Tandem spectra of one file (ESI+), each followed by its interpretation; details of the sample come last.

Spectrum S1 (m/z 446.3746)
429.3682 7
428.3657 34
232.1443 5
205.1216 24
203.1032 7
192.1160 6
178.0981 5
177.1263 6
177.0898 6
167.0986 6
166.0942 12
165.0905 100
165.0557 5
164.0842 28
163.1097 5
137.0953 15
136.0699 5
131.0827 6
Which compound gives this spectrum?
Fragments with one fitting formula: 165.0905 C10H13O2+, 137.0953 C9H13O+. Retention time: 6.6 min.

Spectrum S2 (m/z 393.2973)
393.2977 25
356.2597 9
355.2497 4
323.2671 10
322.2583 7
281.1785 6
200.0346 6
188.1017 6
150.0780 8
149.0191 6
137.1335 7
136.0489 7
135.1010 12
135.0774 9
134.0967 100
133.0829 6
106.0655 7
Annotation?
Composition C22H42NaO4+; not identified further. A better scan would help confirm this. Much of the strong signal is not assigned to this ion. Retention time: 7.4 min.

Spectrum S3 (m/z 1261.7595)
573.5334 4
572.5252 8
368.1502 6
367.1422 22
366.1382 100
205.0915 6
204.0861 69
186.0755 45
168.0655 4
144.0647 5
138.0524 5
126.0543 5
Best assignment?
Fragments with one fitting formula: 144.0647 C6H10NO3+, 126.0543 C6H8NO2+. Retention time: 6.1 min.

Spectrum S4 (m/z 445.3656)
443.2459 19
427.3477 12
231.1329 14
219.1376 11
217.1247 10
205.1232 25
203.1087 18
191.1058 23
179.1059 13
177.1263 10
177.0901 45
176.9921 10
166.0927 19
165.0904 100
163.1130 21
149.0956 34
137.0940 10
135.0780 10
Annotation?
Composition C29H49O3+; not identified further. A better scan would help confirm this. (p = 0.92). Retention time: 5.8 min.
Peak formulas, by exact mass: 219.1376 C14H19O2+; 191.1058 C12H15O2+; 179.1059 C11H15O2+; 177.1263 C12H17O+; 177.0901 C11H13O2+; 165.0904 C10H13O2+; 149.0956 C10H13O+

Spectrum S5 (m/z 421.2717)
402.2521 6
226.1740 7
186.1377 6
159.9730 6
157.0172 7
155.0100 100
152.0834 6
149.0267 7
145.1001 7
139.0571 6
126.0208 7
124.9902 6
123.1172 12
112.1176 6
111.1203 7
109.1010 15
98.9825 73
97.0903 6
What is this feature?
A weak lead: LPA O-18:2, C21H41O6P, [M+H]+. A better scan would help confirm this. (p = 0.54). Retention time: 5.7 min.
Peak formulas, by exact mass: 155.0100 C3H8O5P+; 145.1001 C11H13+; 123.1172 C9H15+; 109.1010 C8H13+

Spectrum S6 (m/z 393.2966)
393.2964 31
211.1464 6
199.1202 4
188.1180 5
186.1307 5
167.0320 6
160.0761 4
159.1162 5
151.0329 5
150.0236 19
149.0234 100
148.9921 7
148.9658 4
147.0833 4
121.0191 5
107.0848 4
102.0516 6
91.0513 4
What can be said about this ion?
Composition C22H42NaO4+; not identified further. A better scan would help confirm this. Retention time: 6.8 min.

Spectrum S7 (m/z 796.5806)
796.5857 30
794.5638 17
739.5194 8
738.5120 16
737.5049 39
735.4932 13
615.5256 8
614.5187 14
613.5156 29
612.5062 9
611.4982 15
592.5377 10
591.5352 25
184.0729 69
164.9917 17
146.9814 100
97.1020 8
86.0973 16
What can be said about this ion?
Composition C45H83NO8P+; not identified further. A better scan would help confirm this. Retention time: 6.2 min.

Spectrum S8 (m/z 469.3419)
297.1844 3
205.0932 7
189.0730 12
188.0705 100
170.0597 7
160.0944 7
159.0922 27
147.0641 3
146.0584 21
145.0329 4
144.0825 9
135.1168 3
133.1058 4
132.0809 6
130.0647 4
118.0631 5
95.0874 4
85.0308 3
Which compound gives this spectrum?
Probably FA 18:1 amide of tryptophan, C29H44N2O3, as [M+H]+. A better scan would help confirm this. (p = 0.71). Retention time: 5.8 min.
Peak formulas, by exact mass: 188.0705 C11H10NO2+; 170.0597 C11H8NO+; 132.0809 C9H10N+; 130.0647 C9H8N+

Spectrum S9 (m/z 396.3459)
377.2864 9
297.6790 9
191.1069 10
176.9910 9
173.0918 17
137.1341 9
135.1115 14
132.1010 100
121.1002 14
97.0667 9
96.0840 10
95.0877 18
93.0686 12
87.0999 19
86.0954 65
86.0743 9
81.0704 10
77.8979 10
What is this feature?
A weak lead: FA 18:1 amide of leucine, C24H45NO3, [M+H]+. (p = 0.59). Retention time: 6.1 min.
Peak formulas, by exact mass: 132.1010 C6H14NO2+; 121.1002 C9H13+; 93.0686 C7H9+; 86.0954 C5H12N+; 81.0704 C6H9+

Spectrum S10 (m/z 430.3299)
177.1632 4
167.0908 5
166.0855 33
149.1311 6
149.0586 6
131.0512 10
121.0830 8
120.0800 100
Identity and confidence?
Composition C27H44NO3+; not identified further. A better scan would help confirm this. (p = 0.93). Retention time: 6.1 min.
Peak formulas, by exact mass: 177.1632 C13H21+; 166.0855 C9H12NO2+; 149.1311 C11H17+; 149.0586 C9H9O2+; 120.0800 C8H10N+

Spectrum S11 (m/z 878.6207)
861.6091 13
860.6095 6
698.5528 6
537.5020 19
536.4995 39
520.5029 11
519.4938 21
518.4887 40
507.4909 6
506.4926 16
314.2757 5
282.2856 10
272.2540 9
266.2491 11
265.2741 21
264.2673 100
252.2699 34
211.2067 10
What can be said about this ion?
A weak lead: Hex2Cer 34:1;O3, C46H87NO14, [M+H]+. Retention time: 7.1 min.

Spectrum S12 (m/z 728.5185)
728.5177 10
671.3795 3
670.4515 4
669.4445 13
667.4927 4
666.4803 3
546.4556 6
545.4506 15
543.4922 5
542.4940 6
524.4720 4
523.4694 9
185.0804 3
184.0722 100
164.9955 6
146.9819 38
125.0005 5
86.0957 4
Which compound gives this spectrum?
Best ion formula, uncertain: C38H76NNaO8P+. (p = 0.87). Retention time: 6.3 min.
Peak formulas, by exact mass: 728.5177 C38H76NNaO8P+ precursor; 669.4445 C35H67NaO8P+ loss of C3H9N; 545.4506 C33H62NaO4+; 523.4694 C33H63O4+; 146.9819 C2H5NaO4P+

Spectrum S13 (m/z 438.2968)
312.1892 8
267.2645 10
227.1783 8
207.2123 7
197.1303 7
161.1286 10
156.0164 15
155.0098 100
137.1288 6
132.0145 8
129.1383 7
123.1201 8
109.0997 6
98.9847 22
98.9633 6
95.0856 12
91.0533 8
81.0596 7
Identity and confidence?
Best ion formula, uncertain: C21H45NO6P+. (p = 0.80). Retention time: 5.8 min.
Peak formulas, by exact mass: 227.1783 C17H23+; 197.1303 C8H22O3P+; 155.0098 C3H8O5P+; 98.9847 H4O4P+; 95.0856 C7H11+; 91.0533 C7H7+

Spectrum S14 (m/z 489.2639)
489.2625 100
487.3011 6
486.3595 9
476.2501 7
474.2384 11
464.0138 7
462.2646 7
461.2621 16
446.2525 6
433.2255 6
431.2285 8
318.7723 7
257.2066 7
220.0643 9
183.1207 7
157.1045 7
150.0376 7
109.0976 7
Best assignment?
Best ion formula, uncertain: C32H33N4O+. A better scan would help confirm this. Retention time: 7.3 min.

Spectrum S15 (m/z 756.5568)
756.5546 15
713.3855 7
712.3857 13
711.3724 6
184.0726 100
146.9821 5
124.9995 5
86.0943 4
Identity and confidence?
Best ion formula, uncertain: C42H79NO8P+. (p = 0.57). Retention time: 7.2 min.
Peak formulas, by exact mass: 756.5546 C42H79NO8P+ precursor; 184.0726 C5H15NO4P+; 124.9995 C2H6O4P+

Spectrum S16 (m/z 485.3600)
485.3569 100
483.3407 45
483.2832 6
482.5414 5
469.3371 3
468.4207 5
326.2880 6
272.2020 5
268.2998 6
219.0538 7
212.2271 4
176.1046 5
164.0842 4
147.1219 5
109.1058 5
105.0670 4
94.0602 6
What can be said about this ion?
Best ion formula, uncertain: C29H50NaO4+. Another ion of the same compound would help confirm this. Retention time: 7.0 min.

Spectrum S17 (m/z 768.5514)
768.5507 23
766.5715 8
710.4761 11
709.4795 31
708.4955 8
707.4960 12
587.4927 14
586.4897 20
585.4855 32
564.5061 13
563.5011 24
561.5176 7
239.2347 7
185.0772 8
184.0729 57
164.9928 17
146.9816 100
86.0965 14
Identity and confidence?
Best ion formula, uncertain: C43H79NO8P+. Class: Glycerophospholipids. (p = 0.52). Retention time: 6.5 min.
Peak formulas, by exact mass: 768.5507 C43H79NO8P+ precursor; 709.4795 C40H70O8P+ loss of C3H9N; 708.4955 C40H71NO7P+ loss of C3H8O; 707.4960 C41H72O7P+ loss of C2H7NO; 585.4855 C38H65O4+; 563.5011 C36H67O4+; 184.0729 C5H15NO4P+; 86.0965 C5H12N+

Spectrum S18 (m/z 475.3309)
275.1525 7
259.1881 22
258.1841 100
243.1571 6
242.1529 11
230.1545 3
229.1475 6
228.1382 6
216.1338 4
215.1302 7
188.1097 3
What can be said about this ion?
Best ion formula, uncertain: C31H43N2O2+. A better scan would help confirm this. (p = 0.74). Retention time: 6.7 min.
Peak formulas, by exact mass: 275.1525 C19H19N2+; 258.1841 C17H24NO+; 242.1529 C16H20NO+; 228.1382 C15H18NO+

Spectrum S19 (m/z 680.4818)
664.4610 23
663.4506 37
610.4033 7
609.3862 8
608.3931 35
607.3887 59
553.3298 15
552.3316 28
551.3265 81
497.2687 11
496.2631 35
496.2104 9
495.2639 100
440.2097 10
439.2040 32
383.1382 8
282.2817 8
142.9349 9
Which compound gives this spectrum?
Likely Tris(2,4-di-tert-butylphenyl)phosphate, CC(C)(C)c1ccc(OP(=O)(Oc2ccc(C(C)(C)C)cc2C(C)(C)C)Oc2ccc(C(C)(C)C)cc2C(C)(C)C)c(C(C)(C)C)c1 (C42H63O4P, [M+NH4]+). Class: Organic phosphoric acids and derivatives. (p = 0.77). Retention time: 6.8 min.
Peak formulas, by exact mass: 664.4610 C42H65O4P+•; 663.4506 C42H64O4P+ loss of NH3; 607.3887 C38H56O4P+ loss of C4H11N; 551.3265 C34H48O4P+; 495.2639 C30H40O4P+; 383.1382 C22H24O4P+
Chance of each structure for C42H63O4P [M+NH4]+: 77% Tris(2,4-di-tert-butylphenyl)phosphate, CC(C)(C)c1ccc(OP(=O)(Oc2ccc(C(C)(C)C)cc2C(C)(C)C)Oc2ccc(C(C)(C)C)cc2C(C)(C)C)c(C(C)(C)C)c1; 23% other

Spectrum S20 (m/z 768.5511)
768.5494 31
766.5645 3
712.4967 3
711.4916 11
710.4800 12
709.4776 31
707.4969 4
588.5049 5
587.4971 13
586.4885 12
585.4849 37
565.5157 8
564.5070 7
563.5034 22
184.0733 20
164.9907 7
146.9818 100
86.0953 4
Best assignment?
Likely formula C41H80NO8P ([M+Na]+, ion C41H80NNaO8P+). (p = 0.71). Retention time: 6.0 min.
Peak formulas, by exact mass: 768.5494 C41H80NNaO8P+ precursor; 711.4916 C38H73NaO8P+ loss of C3H7N; 587.4971 C36H68NaO4+; 563.5034 C39H65NO+•; 164.9907 C2H7NaO5P+; 146.9818 C2H5NaO4P+; 86.0953 C5H12N+

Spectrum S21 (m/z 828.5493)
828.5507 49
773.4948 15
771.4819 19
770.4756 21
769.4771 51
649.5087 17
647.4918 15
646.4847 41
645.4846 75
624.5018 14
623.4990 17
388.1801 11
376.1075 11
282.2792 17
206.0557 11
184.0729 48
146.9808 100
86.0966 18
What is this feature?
Probably PC 38:6, C46H80NO8P, as [M+Na]+. (p = 0.76). Retention time: 6.2 min.
Peak formulas, by exact mass: 828.5507 C46H80NNaO8P+ precursor; 773.4948 C42H73NNaO8P+•; 769.4771 C43H71NaO8P+ loss of C3H9N; 206.0557 C11H10O4+•; 146.9808 C2H5NaO4P+; 86.0966 C5H12N+

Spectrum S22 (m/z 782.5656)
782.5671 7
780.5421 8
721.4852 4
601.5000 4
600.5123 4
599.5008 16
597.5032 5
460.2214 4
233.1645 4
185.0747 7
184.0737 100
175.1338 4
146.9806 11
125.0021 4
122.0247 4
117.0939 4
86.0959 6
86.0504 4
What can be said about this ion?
Composition C42H82NNaO8P+; not identified further. Retention time: 7.1 min.

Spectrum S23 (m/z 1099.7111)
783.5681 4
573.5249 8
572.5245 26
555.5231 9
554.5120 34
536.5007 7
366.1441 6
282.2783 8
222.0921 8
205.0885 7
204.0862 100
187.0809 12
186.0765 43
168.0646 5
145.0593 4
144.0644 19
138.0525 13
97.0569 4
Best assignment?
Best ion formula, uncertain: C54H103N2O20+. (p = 0.75). Retention time: 6.5 min.
Peak formulas, by exact mass: 783.5681 C43H79N2O10+; 282.2783 C18H36NO+; 204.0862 C8H14NO5+; 168.0646 C8H10NO3+; 145.0593 C5H9N2O3+; 144.0644 C6H10NO3+

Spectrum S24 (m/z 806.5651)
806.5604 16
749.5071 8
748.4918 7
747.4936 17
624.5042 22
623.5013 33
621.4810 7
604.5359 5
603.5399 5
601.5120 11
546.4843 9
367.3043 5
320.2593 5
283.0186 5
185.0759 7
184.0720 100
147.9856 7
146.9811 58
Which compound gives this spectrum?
Likely formula C46H80NO8P ([M+H]+, ion C46H81NO8P+). (p = 0.90). Retention time: 6.5 min.
Peak formulas, by exact mass: 806.5604 C46H81NO8P+ precursor; 749.5071 C43H74O8P+ loss of C3H7N; 747.4936 C43H72O8P+ loss of C3H9N; 623.5013 C41H67O4+; 621.4810 C34H70O7P+; 546.4843 C35H64NO3+; 184.0720 C5H15NO4P+

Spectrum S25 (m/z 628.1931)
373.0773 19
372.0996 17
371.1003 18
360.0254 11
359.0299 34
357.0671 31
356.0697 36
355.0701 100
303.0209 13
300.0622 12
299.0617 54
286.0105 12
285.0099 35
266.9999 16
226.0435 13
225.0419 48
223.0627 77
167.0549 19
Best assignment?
Likely siloxane background ion. (p = 0.95). Retention time: 6.6 min.

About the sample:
Source: Mus musculus
Mass spectrometer: impact
Genotype: ApoE knockout
Material: feces
Data set: ApoE-Knockout Mice Hypoxia Antibiotics
